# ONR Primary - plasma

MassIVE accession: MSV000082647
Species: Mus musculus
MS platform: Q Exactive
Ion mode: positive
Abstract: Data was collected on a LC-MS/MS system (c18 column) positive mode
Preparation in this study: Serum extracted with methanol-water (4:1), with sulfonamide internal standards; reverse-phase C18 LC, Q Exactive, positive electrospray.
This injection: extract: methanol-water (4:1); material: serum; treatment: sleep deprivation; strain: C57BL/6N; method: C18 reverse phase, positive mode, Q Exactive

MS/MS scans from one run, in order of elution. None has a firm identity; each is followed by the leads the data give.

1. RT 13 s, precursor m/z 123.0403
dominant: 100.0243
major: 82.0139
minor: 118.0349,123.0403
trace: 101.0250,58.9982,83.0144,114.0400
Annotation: Probably not a sample metabolite as such: magnesium adduct ion, MgC4H7N2O+.

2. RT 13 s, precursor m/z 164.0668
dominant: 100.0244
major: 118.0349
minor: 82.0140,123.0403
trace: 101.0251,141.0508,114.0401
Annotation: Probably not a sample metabolite as such: magnesium adduct ion, MgC6H10N3O+.

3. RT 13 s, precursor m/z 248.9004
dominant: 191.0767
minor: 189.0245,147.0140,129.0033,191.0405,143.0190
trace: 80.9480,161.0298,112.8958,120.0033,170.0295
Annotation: Reads as inorganic or metal-containing ion. A better scan would help confirm this.

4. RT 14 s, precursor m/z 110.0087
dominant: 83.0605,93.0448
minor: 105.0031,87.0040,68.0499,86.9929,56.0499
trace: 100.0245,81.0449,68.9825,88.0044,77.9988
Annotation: Probably not a sample metabolite as such: magnesium adduct ion, MgC3H4NO2+. A better scan would help confirm this.

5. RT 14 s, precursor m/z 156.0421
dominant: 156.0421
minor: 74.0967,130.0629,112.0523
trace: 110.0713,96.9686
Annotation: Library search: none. No formula scored well. Neutral losses: CO2 to 112.0523, C3H9N to 96.9686.

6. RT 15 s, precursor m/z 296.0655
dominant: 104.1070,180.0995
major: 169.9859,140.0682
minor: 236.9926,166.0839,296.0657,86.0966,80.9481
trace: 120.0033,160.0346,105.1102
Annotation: The ion is C8H20KNO6P+. A better scan would help confirm this.

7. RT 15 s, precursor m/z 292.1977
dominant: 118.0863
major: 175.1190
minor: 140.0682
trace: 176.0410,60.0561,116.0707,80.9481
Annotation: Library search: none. No formula scored well. By mass alone: 118.0863 C5H12NO2+.

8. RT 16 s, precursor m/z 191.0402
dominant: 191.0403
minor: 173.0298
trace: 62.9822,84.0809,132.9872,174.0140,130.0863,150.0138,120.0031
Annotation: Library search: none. No formula scored well. Neutral losses: H2O to 173.0298.

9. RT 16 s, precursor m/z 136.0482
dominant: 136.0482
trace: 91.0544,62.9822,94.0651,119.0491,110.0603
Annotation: Ion formula probably C4H7N3NaO+. Another ion of the same compound would help confirm this.

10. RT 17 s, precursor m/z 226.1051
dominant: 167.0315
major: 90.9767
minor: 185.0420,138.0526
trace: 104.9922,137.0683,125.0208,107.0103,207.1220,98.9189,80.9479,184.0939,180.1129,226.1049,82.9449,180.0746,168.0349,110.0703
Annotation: Fragment formulas: 184.0939 C7H15NNaO3+, 167.0315 C6H8NaO4+, 138.0526 C5H9NNaO2+, 125.0208 C4H6NaO3+, 107.0103 C4H4NaO2+. [M+Na]+ of C9H17NO4; a weak lead is Acetylcarnitine, CC(=O)OC(CC(=O)O)C[N+](C)(C)C or something close to it.
Candidates, with the chance of each: Acetylcarnitine, CC(=O)OC(CC(=O)O)C[N+](C)(C)C as [M+Na]+: 46% | (2-acetyloxy-1-carboxypropyl)-trimethylazanium, CC(=O)OC(C)C(C(=O)[O-])[N+](C)(C)C as [M+Na]+: 4% | other: 50%

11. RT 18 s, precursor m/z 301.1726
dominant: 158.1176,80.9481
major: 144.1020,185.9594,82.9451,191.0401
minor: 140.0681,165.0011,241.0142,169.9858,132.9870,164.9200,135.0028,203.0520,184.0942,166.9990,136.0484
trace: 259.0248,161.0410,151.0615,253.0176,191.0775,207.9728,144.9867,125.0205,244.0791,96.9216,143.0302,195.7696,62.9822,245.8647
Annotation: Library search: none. No formula scored well. By mass alone: 158.1176 C8H16NO2+, 144.1020 C7H14NO2+.

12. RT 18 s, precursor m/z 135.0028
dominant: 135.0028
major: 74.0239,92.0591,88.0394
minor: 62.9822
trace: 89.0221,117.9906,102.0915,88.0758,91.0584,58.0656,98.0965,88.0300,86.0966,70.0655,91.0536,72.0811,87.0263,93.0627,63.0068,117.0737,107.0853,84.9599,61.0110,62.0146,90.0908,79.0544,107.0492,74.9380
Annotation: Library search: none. No formula scored well.

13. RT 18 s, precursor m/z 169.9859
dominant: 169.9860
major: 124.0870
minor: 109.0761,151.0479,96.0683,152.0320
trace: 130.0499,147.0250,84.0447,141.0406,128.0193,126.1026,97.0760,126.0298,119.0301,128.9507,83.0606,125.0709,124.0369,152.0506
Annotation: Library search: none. No formula scored well.

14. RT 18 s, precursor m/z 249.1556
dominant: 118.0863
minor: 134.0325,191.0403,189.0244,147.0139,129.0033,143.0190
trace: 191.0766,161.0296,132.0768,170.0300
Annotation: Ion formula probably C9H21N4O4+. Another ion of the same compound would help confirm this.

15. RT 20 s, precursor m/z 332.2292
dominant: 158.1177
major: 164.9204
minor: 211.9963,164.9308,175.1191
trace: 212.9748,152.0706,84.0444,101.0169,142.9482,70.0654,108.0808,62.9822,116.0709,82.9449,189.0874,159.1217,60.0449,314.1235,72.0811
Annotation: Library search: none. No formula scored well. By mass alone: 158.1177 C8H16NO2+, 152.0706 C8H10NO2+, 84.0444 C4H6NO+.
